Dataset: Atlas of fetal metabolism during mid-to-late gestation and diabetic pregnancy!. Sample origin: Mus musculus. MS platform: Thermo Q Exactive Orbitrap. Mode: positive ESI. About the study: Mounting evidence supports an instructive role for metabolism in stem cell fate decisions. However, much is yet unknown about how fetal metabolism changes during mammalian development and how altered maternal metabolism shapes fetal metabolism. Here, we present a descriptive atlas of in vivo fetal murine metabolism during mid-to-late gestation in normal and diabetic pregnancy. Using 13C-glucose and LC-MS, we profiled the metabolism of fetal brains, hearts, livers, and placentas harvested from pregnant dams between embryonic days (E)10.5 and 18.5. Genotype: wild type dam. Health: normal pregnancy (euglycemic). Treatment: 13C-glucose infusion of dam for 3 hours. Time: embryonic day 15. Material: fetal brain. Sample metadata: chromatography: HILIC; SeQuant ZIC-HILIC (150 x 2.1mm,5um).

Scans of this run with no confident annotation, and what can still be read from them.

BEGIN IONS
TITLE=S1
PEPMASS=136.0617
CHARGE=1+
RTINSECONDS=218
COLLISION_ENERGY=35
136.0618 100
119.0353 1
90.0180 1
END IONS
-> Mass differences fit NH3 to 119.0353. The ion is C5H6N5+.

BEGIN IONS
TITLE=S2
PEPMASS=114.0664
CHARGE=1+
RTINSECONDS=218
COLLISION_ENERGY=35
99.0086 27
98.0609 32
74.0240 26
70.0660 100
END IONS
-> Ion formula probably C4H8N3O+. This scan alone may not settle the call.

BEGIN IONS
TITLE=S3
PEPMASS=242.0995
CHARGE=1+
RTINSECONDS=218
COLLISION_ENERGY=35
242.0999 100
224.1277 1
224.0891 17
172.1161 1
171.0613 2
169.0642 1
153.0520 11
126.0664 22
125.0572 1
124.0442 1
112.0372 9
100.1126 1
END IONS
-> Mass differences fit H2O to 224.0891. Peaks explained: 224.0891 C9H15NNaO4+, 153.0520 C6H10NaO3+. [M+Na]+ of C9H17NO5; best candidate, uncertain: pantothenic acid, CC(C)(CO)C(O)C(=O)NCCC(=O)O. Likely class: Organooxygen compounds.
Chance of each structure for C9H17NO5 [M+Na]+: pantothenic acid, CC(C)(CO)C(O)C(=O)NCCC(=O)O (68%); CC(C)(CO)C(O)C(=O)OCCC(N)=O (5%); 3-[(2,4-dihydroxy-4-methylpentanoyl)amino]propanoic acid, CC(C)(O)CC(O)C(=O)NCCC(=O)O (4%); none of these (23%)

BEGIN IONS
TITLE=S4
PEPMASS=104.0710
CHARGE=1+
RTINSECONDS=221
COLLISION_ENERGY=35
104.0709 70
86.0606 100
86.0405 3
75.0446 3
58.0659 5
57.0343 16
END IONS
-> Mass differences fit H2O to 86.0606. Fragments: 86.0606 C4H8NO+, 58.0659 C3H8N+, 57.0343 C3H5O+. [M+H]+ of C4H9NO2; a weak lead is 3-aminoisobutanoic acid, CC(CN)C(=O)O or something close to it.
Chance of each structure for C4H9NO2 [M+H]+: 3-aminoisobutanoic acid, CC(CN)C(=O)O (40%); none of these (60%)

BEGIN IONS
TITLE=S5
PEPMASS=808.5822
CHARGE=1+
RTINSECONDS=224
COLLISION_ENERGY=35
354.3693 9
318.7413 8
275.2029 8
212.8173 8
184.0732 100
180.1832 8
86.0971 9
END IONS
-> Fragment formulas: 184.0732 C5H15NO4P+, 86.0971 C5H12N+. Likely formula C46H82NO8P ([M+H]+, ion C46H83NO8P+). Likely class: Glycerophospholipids.

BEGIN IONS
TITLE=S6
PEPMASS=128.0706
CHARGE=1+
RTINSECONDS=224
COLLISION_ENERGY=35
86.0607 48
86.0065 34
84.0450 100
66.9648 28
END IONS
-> Mass differences fit C2H2O to 86.0607. Likely formula C6H9NO2 ([M+H]+, ion C6H10NO2+).

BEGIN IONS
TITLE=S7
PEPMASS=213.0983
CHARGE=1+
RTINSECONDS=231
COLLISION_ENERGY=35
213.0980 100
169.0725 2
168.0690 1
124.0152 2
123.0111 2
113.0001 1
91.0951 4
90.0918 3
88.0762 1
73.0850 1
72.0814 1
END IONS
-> The ion is C7H18NO4S+. What was isolated is the M+1 isotope of that ion.

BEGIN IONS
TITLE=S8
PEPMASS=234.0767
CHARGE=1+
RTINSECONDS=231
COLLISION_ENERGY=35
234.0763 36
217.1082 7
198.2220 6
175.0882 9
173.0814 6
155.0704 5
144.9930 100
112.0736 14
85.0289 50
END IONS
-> [M+Na]+ of C7H17NO4S; best candidate, uncertain: C[N+](C)(CCO)CCCS(=O)(=O)[O-]. Likely class: Organic sulfonic acids and derivatives.
Chance of each structure for C7H17NO4S [M+Na]+: C[N+](C)(CCO)CCCS(=O)(=O)[O-] (57%); none of these (43%)

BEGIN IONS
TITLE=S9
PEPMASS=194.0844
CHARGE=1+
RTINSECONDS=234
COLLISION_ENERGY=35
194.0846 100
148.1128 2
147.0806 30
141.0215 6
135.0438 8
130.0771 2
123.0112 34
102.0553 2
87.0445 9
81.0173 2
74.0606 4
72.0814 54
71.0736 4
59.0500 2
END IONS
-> Likely formula C7H17NO4S ([M+H-H2O]+, ion C7H16NO3S+). This scan alone may not settle the call.
Chance of each structure for C7H17NO4S [M+H-H2O]+: 3-[2-hydroxypropyl(methyl)amino]propane-1-sulfonic acid, CC(O)CN(C)CCCS(=O)(=O)O (32%); none of these (68%)

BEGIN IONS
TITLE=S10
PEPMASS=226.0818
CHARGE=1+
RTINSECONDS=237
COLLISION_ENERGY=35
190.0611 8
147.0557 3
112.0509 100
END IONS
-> [M+H]+ of C9H11N3O4; best candidate, uncertain: Ancitabine, N=c1ccn2c(n1)OC1C(O)C(CO)OC12.
Chance of each structure for C9H11N3O4 [M+H]+: Ancitabine, N=c1ccn2c(n1)OC1C(O)C(CO)OC12 (60%); 3'-deoxy-3',4'-didehydro-cytidine, Nc1ccn(C2OC(CO)=CC2O)c(=O)n1 (8%); N=c1ccn2c(n1)OCC1C(O)C(O)OC12 (8%); N=c1ccn2c(n1)OC1C(CO)C(O)OC12 (7%); none of these (17%)

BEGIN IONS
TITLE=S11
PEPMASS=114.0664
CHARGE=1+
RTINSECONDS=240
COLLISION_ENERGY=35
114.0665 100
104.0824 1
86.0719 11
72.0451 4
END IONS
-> Mass differences fit CO to 86.0719. Assigned ions: 86.0719 C3H8N3+, 72.0451 C3H6NO+. Likely Creatinine, CN1CC(=O)NC1=N (C4H7N3O, [M+H]+).
Chance of each structure: Creatinine, CN1CC(=O)NC1=N as [M+H]+ (71%); Creatine, CN(CC(=O)O)C(=N)N as [M+H-H2O]+ (5%); none of these (24%)

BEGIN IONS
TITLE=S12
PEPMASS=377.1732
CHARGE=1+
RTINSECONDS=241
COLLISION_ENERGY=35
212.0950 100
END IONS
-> Candidate ion formulas, none certain: C16H29N2O6S+ (score 0.27, explains 78%). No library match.

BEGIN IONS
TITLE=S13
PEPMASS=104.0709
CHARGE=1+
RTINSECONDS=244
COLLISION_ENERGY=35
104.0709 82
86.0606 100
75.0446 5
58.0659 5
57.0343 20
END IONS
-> Mass differences fit H2O to 86.0606. Assigned ions: 86.0606 C4H8NO+, 57.0343 C3H5O+. [M+H]+ of C4H9NO2; a weak lead is 3-aminoisobutanoic acid, CC(CN)C(=O)O or something close to it.
Chance of each structure for C4H9NO2 [M+H]+: 3-aminoisobutanoic acid, CC(CN)C(=O)O (40%); none of these (60%)

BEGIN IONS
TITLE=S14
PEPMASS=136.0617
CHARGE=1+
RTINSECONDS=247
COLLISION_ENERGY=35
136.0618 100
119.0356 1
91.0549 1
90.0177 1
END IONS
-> Mass differences fit NH3 to 119.0356. The ion is C5H6N5+.

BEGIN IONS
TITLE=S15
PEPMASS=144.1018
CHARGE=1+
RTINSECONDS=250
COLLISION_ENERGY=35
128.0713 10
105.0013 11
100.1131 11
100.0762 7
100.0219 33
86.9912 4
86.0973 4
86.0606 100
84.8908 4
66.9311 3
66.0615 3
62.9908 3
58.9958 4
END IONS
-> Mass differences fit CO2 to 100.1131. The ion is C7H14NO2+. This scan alone may not settle the call.

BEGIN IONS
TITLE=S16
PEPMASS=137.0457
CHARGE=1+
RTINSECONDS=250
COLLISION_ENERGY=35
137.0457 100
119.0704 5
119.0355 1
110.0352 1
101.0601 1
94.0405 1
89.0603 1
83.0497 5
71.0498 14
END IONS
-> The ion is C5H5N4O+.

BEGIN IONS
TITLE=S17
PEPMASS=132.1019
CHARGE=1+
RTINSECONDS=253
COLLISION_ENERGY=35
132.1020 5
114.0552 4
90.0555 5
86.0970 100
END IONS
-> Mass differences fit CH2O2 to 86.0970. Main product ions: 90.0555 C3H8NO2+, 86.0970 C5H12N+. Likely formula C6H13NO2 ([M+H]+, ion C6H14NO2+). Likely class: Carboxylic acids and derivatives.
Chance of each structure for C6H13NO2 [M+H]+: Isoleucine, CCC(C)C(N)C(=O)O (24%); Leucine, CC(C)CC(N)C(=O)O (6%); 3-aminopentan-3-yl formate, CCC(N)(CC)OC=O (3%); none of these (67%)

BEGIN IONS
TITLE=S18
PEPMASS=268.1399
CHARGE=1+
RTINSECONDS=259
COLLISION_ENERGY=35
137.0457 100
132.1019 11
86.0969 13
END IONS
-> Fragments: 137.0457 C5H5N4O+, 132.1019 C6H14NO2+, 86.0969 C5H12N+. Likely formula C11H17N5O3 ([M+H]+, ion C11H18N5O3+). Likely class: Carboxylic acids and derivatives.

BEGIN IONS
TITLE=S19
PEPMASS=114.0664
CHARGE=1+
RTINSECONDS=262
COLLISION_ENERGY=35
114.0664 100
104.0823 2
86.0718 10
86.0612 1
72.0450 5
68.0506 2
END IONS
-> Mass differences fit CO to 86.0718. Peaks explained: 86.0718 C3H8N3+, 72.0450 C3H6NO+. [M+H]+ of C4H7N3O; best candidate, uncertain: Creatinine, CN1CC(=O)NC1=N. Likely class: Carboxylic acids and derivatives.
Chance of each structure: Creatinine, CN1CC(=O)NC1=N as [M+H]+ (59%); Creatine, CN(CC(=O)O)C(=N)N as [M+H-H2O]+ (5%); none of these (36%)
